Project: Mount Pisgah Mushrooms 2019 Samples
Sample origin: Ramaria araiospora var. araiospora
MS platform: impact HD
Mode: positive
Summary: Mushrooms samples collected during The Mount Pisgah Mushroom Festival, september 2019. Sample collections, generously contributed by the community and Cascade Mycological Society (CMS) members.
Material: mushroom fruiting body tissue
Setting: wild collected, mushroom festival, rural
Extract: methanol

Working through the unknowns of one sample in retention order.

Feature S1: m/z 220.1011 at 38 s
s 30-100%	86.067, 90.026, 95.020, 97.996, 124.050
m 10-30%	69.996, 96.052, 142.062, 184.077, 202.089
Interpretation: Unassigned.

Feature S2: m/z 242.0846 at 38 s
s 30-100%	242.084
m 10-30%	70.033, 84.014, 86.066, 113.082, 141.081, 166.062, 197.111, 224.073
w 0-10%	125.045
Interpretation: Mass differences fit H2O to 224.073. Fragments with one fitting formula: 113.082 C4H9N4+.

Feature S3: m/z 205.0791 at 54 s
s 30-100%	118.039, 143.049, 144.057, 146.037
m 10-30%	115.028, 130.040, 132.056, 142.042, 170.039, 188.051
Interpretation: Mass differences fit NH3 to 188.051.

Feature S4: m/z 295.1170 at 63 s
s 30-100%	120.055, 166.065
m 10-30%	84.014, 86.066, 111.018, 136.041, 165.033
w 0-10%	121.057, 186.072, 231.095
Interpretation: Fragments with one fitting formula: 120.055 C6H6N3+.

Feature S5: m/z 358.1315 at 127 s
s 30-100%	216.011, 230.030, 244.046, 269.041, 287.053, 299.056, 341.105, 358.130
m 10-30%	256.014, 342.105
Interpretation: Mass differences fit NH3 to 341.105.

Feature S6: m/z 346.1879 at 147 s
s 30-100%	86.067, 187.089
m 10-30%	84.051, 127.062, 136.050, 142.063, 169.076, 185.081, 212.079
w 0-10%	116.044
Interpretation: Fragments with one fitting formula: 136.050 C6H6N3O+.

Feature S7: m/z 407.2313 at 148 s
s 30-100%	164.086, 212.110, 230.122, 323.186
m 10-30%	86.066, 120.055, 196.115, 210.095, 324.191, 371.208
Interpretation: Mass differences fit 2 H2O to 371.208. Fragments with one fitting formula: 120.055 C6H6N3+.

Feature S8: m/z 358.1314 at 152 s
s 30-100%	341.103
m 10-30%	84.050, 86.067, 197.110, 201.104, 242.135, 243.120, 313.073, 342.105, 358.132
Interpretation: Mass differences fit NH3 to 341.103, C2H7N to 313.073.
